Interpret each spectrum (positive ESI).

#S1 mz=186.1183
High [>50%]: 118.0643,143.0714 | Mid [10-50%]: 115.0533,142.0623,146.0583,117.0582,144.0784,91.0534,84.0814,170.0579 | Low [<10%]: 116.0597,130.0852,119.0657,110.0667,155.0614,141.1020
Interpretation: Formula: undetermined. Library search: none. RT 0.9 min.

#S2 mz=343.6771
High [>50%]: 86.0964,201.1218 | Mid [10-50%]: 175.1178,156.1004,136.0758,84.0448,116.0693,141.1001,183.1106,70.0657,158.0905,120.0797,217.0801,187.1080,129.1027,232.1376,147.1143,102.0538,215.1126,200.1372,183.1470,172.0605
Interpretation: By mass alone: 116.0693 C5H10NO2+, 102.0538 C4H8NO2+, 86.0964 C5H12N+. Formula: undetermined. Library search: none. RT 2.5 min.

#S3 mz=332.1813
High [>50%]: 215.1377 [C10H19N2O3+ (loss of C4H7NO3)],86.0961 [C5H12N+],197.1270 [C10H17N2O2+ (loss of C4H9NO4)] | Mid [10-50%]: 102.0538 [C4H8NO2+],84.0445 [C4H6NO+],175.0703 [C6H11N2O4+ (loss of C8H15NO2)],201.0857 [C8H13N2O4+ (loss of C6H13NO2)],170.1165 [C9H16NO2+ (loss of C5H10N2O4)],159.0909 [C10H11N2+ (loss of C4H15NO6)],129.0648 [C5H9N2O2+],132.1013 [C6H14NO2+],130.0503,115.0482,196.1429 [C10H18N3O+ (loss of C4H8O5)],157.0613,141.0622,203.1402 [C12H17N3+•],129.1001,200.1007 [C8H14N3O3+ (loss of C6H12O3)],175.1191,152.1055 [C9H14NO+ (loss of C5H12N2O5)],113.0697 [C5H9N2O+]
Interpretation: C14H26N3O6+; most likely C14H25N3O6 as [M+H]+. No structure assigned. Estimated probability 0.77. RT 0.7 min.
Chance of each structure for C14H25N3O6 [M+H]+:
- 0.23 Ile-Glu-Ala, CCC(C)C(N)C(=O)NC(CCC(=O)O)C(=O)NC(C)C(=O)O
- 0.05 Glu-Ile-Ala, CCC(C)C(NC(=O)C(N)CCC(=O)O)C(=O)NC(C)C(=O)O
- 0.04 Ala-Glu-Ile, CCC(C)C(NC(=O)C(CCC(=O)O)NC(=O)C(C)N)C(=O)O
- 0.68 not listed

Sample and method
Source: Mus musculus
Instrument: impact
Method: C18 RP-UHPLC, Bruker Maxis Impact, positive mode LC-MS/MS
